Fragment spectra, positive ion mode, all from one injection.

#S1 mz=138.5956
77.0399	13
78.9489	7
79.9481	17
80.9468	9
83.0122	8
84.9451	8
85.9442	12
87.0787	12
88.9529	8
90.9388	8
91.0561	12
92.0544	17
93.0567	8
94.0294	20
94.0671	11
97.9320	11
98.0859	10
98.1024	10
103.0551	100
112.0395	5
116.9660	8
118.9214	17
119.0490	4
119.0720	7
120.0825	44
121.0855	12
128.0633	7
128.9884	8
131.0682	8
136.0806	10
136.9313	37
Formula: undetermined. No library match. RT = 1.0 min

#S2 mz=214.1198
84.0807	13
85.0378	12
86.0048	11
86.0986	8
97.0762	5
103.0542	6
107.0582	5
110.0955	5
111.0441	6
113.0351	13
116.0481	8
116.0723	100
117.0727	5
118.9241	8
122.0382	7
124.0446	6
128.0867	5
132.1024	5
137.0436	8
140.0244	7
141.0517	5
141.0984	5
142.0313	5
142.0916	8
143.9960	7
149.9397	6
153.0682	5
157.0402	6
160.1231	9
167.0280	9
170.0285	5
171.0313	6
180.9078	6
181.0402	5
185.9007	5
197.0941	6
Ion formula C9H16N3O3+; adduct and structure open. A better scan would help confirm this. Much of the strong signal is not assigned to this ion. RT = 1.3 min

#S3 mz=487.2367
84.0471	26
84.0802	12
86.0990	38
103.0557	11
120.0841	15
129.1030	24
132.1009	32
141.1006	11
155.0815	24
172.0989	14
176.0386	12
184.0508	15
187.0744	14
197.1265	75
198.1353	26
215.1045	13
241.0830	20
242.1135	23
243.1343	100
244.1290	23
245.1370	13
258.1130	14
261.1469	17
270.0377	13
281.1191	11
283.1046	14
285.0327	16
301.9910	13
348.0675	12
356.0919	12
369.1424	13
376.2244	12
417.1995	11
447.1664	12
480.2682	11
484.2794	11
Low-mass fragments fit 129.1030 C6H13N2O+, 103.0557 C8H7+, 84.0802 C5H10N+. Formula: undetermined. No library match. RT = 1.5 min

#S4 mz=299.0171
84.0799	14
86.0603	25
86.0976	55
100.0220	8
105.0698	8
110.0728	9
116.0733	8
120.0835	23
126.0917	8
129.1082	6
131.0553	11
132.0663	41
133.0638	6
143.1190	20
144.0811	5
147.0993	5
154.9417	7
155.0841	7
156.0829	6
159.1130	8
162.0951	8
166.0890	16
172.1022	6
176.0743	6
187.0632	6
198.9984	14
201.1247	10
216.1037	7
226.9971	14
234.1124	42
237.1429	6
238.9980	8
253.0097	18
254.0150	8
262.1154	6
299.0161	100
Mass differences fit C2H4O2 to 238.9980. Low-mass fragments fit 132.0663 C5H10NO3+, 86.0976 C5H12N+, 86.0603 C4H8NO+. Commonly read as 86.0976 (leucine or isoleucine immonium), though other structures fit. Formula: undetermined. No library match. RT = 1.5 min

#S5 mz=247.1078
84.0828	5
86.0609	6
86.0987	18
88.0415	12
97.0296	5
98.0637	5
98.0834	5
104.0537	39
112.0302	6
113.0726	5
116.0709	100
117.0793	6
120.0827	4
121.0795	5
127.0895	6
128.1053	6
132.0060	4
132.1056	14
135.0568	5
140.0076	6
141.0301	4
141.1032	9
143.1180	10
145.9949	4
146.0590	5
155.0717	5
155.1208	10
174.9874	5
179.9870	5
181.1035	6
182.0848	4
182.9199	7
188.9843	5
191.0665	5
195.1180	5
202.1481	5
Likely formula C13H14N2O3 ([M+H]+, ion C13H15N2O3+). Estimated probability 0.82. RT = 1.5 min.
Assigned peaks: 155.0717 C8H11O3+ (loss of C5H4N2) | 141.0301 C5H5N2O3+ | 135.0568 C7H7N2O+ | 116.0709 C5H10NO2+ | 97.0296 C5H5O2+ | 86.0609 C4H8NO+

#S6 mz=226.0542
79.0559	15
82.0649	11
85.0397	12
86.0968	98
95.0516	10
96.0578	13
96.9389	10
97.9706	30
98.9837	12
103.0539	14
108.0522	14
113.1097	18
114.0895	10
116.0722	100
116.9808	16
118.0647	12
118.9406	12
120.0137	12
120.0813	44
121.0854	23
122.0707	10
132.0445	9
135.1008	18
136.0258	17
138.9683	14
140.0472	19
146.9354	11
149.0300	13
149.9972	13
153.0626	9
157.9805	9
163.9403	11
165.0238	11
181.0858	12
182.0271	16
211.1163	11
Low-mass fragments fit 120.0813 C8H10N+, 103.0539 C8H7+, 82.0649 C5H8N+. Commonly read as 120.0813 (phenylalanine immonium), though other structures fit. Formula: undetermined. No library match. RT = 2.0 min

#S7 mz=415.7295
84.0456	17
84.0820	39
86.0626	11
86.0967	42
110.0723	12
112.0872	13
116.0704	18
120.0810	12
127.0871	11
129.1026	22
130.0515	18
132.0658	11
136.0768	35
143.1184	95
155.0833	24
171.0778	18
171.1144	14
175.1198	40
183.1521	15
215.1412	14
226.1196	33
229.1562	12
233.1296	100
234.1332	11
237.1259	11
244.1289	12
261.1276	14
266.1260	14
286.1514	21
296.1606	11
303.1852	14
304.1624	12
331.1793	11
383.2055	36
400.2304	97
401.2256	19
Low-mass fragments fit 136.0768 C8H10NO+, 132.0658 C5H10NO3+, 130.0515 C5H8NO3+, 120.0810 C8H10N+, 116.0704 C5H10NO2+, 112.0872 C5H10N3+, 86.0967 C5H12N+, 84.0820 C5H10N+, 84.0456 C4H6NO+. Commonly read as 136.0768 (tyrosine immonium), 86.0967 (leucine or isoleucine immonium), 84.0820 (lysine or pipecolate immonium), though other structures fit. Formula: undetermined. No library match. RT = 2.3 min

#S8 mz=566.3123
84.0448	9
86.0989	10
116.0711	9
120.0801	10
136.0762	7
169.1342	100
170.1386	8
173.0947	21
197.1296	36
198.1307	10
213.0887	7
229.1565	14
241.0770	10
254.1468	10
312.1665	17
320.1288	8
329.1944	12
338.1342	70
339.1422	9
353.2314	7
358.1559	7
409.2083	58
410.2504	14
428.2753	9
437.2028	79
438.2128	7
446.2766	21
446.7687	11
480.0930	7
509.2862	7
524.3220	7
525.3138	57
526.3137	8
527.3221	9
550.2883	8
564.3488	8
Low-mass fragments fit 116.0711 C5H10NO2+, 84.0448 C4H6NO+. Formula: undetermined. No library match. RT = 2.7 min

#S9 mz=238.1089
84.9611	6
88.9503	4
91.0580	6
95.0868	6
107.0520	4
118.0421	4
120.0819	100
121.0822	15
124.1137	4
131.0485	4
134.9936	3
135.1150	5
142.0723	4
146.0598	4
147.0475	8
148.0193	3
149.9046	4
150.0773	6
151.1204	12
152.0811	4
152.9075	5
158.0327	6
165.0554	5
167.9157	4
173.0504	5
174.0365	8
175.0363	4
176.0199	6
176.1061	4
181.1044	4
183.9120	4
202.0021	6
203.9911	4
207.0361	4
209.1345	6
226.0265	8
Likely formula C12H15NO4 ([M+H]+, ion C12H16NO4+). A better scan would help confirm this. Estimated probability 0.81. RT = 2.8 min.
Assigned peaks: 165.0554 C9H9O3+ (loss of C3H7NO) | 150.0773 C5H12NO4+ (loss of C7H4) | 120.0819 C8H10N+ | 95.0868 C7H11+
Chance of each structure for C12H15NO4 [M+H]+: 3-hydroxypropionyl phenylalanine, O=C(CCO)NC(Cc1ccccc1)C(=O)O: 0.13 | 2-(ethoxycarbonylamino)-3-phenylpropanoic acid, CCOC(=O)NC(Cc1ccccc1)C(=O)O: 0.06 | N-lactoyl-phenylalanine, CC(O)C(=O)NC(Cc1ccccc1)C(=O)O: 0.04 | something else: 0.77

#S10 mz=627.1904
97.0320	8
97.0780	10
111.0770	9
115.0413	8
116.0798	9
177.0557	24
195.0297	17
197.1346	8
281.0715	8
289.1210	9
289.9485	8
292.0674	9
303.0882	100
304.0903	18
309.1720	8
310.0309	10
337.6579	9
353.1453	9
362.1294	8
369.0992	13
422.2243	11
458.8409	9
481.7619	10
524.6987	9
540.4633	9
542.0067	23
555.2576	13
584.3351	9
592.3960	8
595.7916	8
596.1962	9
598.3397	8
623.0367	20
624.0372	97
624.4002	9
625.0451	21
Ion formula probably C28H35O16+. Much of the strong signal is not assigned to this ion. RT = 2.9 min

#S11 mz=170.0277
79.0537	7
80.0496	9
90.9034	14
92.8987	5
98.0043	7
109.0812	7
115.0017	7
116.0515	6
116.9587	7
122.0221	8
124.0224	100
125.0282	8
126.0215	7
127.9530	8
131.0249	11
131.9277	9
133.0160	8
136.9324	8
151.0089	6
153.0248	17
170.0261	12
Likely formula C7H7NO2S ([M+H]+, ion C7H8NO2S+). A better scan would help confirm this. Estimated probability 0.81. RT = 2.9 min.
Assigned peaks: 170.0261 precursor | 153.0248 C7H7NOS+• | 124.0224 C6H6NS+ (loss of CH2O2) | 80.0496 C5H6N+ (loss of C2H2O2S) | 79.0537 C6H7+ (loss of CHNO2S)

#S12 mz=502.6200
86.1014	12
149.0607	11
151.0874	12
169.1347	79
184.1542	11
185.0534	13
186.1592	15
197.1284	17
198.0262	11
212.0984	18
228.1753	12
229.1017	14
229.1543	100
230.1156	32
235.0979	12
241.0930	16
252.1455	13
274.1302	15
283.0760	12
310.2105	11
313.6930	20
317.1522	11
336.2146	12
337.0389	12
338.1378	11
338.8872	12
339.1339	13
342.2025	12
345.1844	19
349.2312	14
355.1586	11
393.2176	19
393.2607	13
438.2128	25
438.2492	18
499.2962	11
Low-mass fragments fit 169.1347 C9H17N2O+, 151.0874 C8H11N2O+. Formula: undetermined. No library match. RT = 3.0 min

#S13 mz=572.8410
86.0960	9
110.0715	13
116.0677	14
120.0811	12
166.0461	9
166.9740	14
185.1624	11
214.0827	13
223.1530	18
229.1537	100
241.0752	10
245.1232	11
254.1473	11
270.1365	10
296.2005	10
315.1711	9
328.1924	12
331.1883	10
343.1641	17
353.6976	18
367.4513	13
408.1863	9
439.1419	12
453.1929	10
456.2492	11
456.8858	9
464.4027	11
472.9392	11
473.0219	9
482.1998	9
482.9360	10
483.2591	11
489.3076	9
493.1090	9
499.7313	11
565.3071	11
Low-mass fragments fit 120.0811 C8H10N+, 110.0715 C5H8N3+, 86.0960 C5H12N+. Formula: undetermined. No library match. RT = 3.1 min

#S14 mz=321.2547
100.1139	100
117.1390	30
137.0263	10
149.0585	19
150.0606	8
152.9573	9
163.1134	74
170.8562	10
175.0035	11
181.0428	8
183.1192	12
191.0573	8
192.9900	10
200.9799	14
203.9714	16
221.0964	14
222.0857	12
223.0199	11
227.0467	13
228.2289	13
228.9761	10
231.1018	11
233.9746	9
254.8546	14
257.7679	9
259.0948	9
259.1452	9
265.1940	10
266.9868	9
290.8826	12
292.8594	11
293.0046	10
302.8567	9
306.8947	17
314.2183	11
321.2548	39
Ion formula probably C19H33N2O2+. Much of the strong signal is not assigned to this ion. RT = 4.1 min

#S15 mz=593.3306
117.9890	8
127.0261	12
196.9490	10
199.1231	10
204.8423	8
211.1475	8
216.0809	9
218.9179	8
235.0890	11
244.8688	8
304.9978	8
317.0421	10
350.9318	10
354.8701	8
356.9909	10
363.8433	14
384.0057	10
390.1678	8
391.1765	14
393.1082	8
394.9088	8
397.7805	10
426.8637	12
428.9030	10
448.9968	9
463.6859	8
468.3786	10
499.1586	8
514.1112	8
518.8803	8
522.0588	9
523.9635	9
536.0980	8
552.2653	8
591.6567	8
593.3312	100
Ion formula C30H50NaO10+; adduct and structure open. Another ion of the same compound would help confirm this. RT = 4.2 min

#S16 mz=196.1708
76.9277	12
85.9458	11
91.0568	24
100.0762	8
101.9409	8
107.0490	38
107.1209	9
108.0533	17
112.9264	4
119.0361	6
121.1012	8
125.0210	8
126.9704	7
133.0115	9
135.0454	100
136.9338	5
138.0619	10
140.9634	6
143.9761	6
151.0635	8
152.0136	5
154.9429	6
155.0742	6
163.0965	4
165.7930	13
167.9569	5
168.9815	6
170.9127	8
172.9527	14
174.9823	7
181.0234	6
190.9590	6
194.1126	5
Ion formula probably C12H22NO+. A better scan would help confirm this. Much of the strong signal is not assigned to this ion. RT = 4.3 min

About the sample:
Organism or sample type: Bacteroides dorei
MS platform: maXis
Run details: strain: Bacteroides dorei CL03T12C01; time: 72 h anaerobic incubation; material: bacterial culture; method: polar C18 reverse phase, positive ESI, maXis Q-ToF; medium: fecal culture medium with bile salts; extract: methanol
Data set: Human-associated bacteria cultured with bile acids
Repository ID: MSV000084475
